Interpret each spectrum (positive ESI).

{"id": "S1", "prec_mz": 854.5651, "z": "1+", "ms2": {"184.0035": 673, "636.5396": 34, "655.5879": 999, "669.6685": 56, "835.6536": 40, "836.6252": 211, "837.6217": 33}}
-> A weak lead: PC 42:10, C50H80NO8P, [M+H]+. This scan alone may not settle the call. (p = 0.66). RT = 1910 s

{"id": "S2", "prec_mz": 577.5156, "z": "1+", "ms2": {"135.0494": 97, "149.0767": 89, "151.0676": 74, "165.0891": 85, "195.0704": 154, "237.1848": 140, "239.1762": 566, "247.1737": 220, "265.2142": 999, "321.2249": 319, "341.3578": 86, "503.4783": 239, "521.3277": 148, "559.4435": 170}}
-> Best ion formula, uncertain: C37H69O4+. RT = 1916 s

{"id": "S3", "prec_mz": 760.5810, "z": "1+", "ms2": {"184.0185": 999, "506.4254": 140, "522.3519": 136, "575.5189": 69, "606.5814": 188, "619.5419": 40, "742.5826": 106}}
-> Best ion formula, uncertain: C42H83NO8P+. This scan alone may not settle the call. Some main peaks are unassigned, so the spectrum may be mixed. RT = 2032 s

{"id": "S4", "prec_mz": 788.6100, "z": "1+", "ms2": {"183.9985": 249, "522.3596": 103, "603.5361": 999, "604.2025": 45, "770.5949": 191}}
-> A weak lead: PC 36:1, C44H86NO8P, [M+H]+. This scan alone may not settle the call. (p = 0.67). RT = 1925 s.
Peak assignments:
  m/z 603.5361 C42H69NO+•

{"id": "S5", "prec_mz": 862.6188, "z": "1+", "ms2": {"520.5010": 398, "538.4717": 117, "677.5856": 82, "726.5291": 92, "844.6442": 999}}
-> Best ion formula, uncertain: C46H88NO13+. This scan alone may not settle the call. Some main peaks are unassigned, so the spectrum may be mixed. RT = 2005 s

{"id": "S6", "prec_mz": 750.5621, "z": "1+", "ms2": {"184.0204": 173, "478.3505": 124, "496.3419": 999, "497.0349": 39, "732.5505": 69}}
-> Best ion formula, uncertain: C40H81NO9P+. This scan alone may not settle the call. RT = 1913 s

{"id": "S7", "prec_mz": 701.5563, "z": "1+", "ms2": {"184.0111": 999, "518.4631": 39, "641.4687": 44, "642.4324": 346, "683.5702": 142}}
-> Best ion formula, uncertain: C39H78N2O6P+. This scan alone may not settle the call. RT = 1949 s

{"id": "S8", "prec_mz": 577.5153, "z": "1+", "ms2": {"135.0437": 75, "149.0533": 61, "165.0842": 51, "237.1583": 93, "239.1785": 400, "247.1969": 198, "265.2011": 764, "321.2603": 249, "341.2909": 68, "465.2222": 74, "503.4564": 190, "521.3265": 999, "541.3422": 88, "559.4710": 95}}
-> The ion is C37H69O4+. This scan alone may not settle the call. RT = 1982 s

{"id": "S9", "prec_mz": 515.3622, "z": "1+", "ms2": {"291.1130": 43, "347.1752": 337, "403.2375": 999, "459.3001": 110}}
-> Tentatively Irgafos 38, CCOP(Oc1c(C)cc(C(C)(C)C)cc1C(C)(C)C)Oc1c(C)cc(C(C)(C)C)cc1C(C)(C)C or a related isomer (C32H51O3P, [M+H]+). Likely class: Benzene and substituted derivatives. (p = 0.52). RT = 1950 s.
Peak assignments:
  m/z 291.1130 C16H20O3P+
  m/z 347.1752 C20H28O3P+
  m/z 403.2375 C24H36O3P+
  m/z 459.3001 C28H44O3P+
Possible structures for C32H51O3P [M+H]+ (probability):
  Irgafos 38, CCOP(Oc1c(C)cc(C(C)(C)C)cc1C(C)(C)C)Oc1c(C)cc(C(C)(C)C)cc1C(C)(C)C, p=0.21
  CCCCOP(Oc1ccc(C(C)(C)C)cc1C(C)(C)C)Oc1ccc(C(C)(C)C)cc1C(C)(C)C (in silico), p=0.07
  tert-butyl bis(2,4-ditert-butylphenyl) phosphite, CC(C)(C)OP(Oc1ccc(C(C)(C)C)cc1C(C)(C)C)Oc1ccc(C(C)(C)C)cc1C(C)(C)C, p=0.07
  none of these, p=0.65

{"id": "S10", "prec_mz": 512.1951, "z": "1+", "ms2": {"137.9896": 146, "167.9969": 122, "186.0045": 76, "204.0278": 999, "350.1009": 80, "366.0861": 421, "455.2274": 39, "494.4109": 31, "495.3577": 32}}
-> Tentatively globo-H, CC(=O)NC1C(O)OC(CO)C(O)C1OC1OC(CO)C(O)C(O)C1OC1OC(C)C(O)C(O)C1O or a related isomer (C20H35NO15, [M+H-H2O]+). Likely class: Organooxygen compounds. This scan alone may not settle the call. (p = 0.52). RT = 2013 s.
Peak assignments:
  m/z 204.0278 C10H6NO4+
  m/z 366.0861 C9H20NO14+
Possible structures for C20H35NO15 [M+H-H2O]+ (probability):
  globo-H, CC(=O)NC1C(O)OC(CO)C(O)C1OC1OC(CO)C(O)C(O)C1OC1OC(C)C(O)C(O)C1O, p=0.28
  Glycan Le-X Trisaccharide, CC(=O)NC1C(O)OC(CO)C(OC2OC(CO)C(O)C(O)C2O)C1OC1OC(C)C(O)C(O)C1O, p=0.07
  Glycan Le-A Trisaccharide, CC(=O)NC1C(O)OC(CO)C(OC2OC(C)C(O)C(O)C2O)C1OC1OC(CO)C(O)C(O)C1O, p=0.05
  none of these, p=0.60

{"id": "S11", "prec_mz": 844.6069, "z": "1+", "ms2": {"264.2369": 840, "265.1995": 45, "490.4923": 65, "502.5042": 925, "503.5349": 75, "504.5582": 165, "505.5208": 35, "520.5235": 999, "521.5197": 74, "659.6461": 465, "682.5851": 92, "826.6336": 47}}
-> The ion is C46H86NO12+. This scan alone may not settle the call. RT = 2007 s

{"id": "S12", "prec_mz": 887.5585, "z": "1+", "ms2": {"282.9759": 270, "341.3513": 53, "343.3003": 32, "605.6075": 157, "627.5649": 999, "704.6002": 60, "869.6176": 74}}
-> Best ion formula, uncertain: C47H84O13P+. This scan alone may not settle the call. RT = 1965 s

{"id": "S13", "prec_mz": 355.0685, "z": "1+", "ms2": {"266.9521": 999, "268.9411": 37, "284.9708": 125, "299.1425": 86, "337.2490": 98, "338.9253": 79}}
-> Reads as siloxane background ion. This scan alone may not settle the call. (p = 0.93). RT = 1996 s

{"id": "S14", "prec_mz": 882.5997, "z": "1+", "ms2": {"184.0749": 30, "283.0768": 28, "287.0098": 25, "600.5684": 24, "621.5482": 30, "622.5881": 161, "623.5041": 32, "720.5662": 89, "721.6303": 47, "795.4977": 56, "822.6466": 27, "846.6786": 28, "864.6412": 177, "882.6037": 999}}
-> Best ion formula, uncertain: C45H89NO13P+. Likely class: Glycerophospholipids. Another ion of the same compound would help confirm this. (p = 0.88). RT = 1941 s.
Peak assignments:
  m/z 184.0749 C12H10NO+
  m/z 287.0098 C14H8O5P+
  m/z 600.5684 C40H74NO2+
  m/z 622.5881 C43H76NO+
  m/z 623.5041 C34H71O9+
  m/z 720.5662 C43H79NO5P+
  m/z 795.4977 C40H76O13P+
  m/z 882.6037 C45H89NO13P+ precursor

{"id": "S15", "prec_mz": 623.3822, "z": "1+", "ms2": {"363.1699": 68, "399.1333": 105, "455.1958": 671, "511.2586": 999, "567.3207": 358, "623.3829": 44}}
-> Formula candidates: C38H56O5P+ (score 0.36, explains 100%). Precursor loses C4H8 to 567.3207. RT = 1980 s

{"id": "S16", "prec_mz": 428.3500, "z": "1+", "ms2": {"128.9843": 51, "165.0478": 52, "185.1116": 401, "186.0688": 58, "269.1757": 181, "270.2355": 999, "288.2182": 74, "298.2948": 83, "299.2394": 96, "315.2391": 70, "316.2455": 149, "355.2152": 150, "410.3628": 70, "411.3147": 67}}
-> Best ion formula, uncertain: C28H46NO2+. This scan alone may not settle the call. RT = 1958 s

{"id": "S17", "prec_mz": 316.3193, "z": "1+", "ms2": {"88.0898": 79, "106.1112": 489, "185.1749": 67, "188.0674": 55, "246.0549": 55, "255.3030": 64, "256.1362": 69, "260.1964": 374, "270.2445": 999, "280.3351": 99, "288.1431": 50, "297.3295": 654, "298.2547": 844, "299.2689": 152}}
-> Best ion formula, uncertain: C19H42NO2+. RT = 1988 s

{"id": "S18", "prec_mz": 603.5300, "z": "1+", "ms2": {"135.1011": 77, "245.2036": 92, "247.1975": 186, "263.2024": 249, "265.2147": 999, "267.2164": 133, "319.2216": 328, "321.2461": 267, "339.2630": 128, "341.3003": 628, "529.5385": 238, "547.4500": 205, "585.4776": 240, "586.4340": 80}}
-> The ion is C39H71O4+. This scan alone may not settle the call. RT = 2024 s

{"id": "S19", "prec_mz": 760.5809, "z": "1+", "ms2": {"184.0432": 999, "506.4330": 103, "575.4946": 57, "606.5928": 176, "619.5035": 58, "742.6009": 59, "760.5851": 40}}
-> Best ion formula, uncertain: C42H83NO8P+. (p = 0.53). RT = 1964 s.
Peak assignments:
  m/z 506.4330 C28H61NO4P+
  m/z 619.5035 C35H72O6P+
  m/z 760.5851 C42H83NO8P+ precursor

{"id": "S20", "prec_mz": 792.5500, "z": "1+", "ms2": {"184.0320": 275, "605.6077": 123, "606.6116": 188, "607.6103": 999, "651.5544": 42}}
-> Best ion formula, uncertain: C45H79NO8P+. This scan alone may not settle the call. RT = 1994 s

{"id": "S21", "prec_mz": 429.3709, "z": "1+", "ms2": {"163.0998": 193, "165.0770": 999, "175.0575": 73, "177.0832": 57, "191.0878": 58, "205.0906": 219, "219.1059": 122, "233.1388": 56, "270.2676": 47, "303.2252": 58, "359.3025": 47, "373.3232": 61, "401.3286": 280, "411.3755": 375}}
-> Best ion formula, uncertain: C29H49O2+. This scan alone may not settle the call. Some main peaks are unassigned, so the spectrum may be mixed. RT = 1957 s

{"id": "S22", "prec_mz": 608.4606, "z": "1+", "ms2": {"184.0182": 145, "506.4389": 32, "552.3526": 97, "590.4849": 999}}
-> The ion is C32H67NO7P+. This scan alone may not settle the call. Some main peaks are unassigned, so the spectrum may be mixed. RT = 2006 s

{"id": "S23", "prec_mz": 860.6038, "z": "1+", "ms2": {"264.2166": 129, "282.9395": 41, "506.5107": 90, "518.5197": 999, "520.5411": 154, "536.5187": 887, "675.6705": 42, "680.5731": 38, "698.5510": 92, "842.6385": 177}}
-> The ion is C46H86NO13+. This scan alone may not settle the call. RT = 1937 s

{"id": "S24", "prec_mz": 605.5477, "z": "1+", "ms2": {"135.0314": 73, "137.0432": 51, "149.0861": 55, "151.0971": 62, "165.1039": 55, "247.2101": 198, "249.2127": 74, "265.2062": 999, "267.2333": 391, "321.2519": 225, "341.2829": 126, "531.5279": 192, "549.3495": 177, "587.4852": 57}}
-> The ion is C39H73O4+. This scan alone may not settle the call. RT = 1962 s

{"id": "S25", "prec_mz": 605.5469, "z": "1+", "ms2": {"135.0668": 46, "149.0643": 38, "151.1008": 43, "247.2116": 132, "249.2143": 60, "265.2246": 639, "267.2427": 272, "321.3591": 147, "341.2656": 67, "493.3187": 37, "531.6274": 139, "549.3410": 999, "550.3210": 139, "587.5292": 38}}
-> The ion is C39H73O4+. This scan alone may not settle the call. Some main peaks are unassigned, so the spectrum may be mixed. RT = 2029 s

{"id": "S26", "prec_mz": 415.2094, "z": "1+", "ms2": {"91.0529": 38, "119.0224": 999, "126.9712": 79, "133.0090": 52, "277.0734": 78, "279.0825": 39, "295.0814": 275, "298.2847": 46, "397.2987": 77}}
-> Best ion formula, uncertain: C24H31O6+. This scan alone may not settle the call. Some main peaks are unassigned, so the spectrum may be mixed. RT = 1932 s

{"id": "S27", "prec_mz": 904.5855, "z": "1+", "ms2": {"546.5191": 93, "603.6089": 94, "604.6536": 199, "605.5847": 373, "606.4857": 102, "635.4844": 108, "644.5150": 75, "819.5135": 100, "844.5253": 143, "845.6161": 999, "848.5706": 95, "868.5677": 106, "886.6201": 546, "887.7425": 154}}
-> Best ion formula, uncertain: C47H87NO13P+. RT = 2031 s

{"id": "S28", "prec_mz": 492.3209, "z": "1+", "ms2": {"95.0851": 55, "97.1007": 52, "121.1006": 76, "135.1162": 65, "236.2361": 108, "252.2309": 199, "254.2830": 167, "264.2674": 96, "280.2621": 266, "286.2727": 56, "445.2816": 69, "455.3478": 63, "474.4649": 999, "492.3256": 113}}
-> Low-mass fragments fit 135.1162 C10H15+, 121.1006 C9H13+, 97.1007 C7H13+, 95.0851 C7H11+. RT = 1939 s

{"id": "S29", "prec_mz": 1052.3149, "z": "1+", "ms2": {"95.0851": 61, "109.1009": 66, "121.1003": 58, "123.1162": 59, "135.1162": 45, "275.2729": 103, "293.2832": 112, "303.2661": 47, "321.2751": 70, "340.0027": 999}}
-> Low-mass fragments fit 123.1162 C9H15+, 121.1003 C9H13+, 109.1009 C8H13+, 95.0851 C7H11+. RT = 1952 s

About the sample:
Sample origin: Homo sapiens
Acquired on: LTQ Orbitrap Velos
Preparation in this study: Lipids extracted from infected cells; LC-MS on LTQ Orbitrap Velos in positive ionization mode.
Treatment: icSARS-CoV infection
Method: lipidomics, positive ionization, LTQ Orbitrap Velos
Dose: MOI 5
Time: 0 h post-infection
Strain: 2B4
Material: cells
Title: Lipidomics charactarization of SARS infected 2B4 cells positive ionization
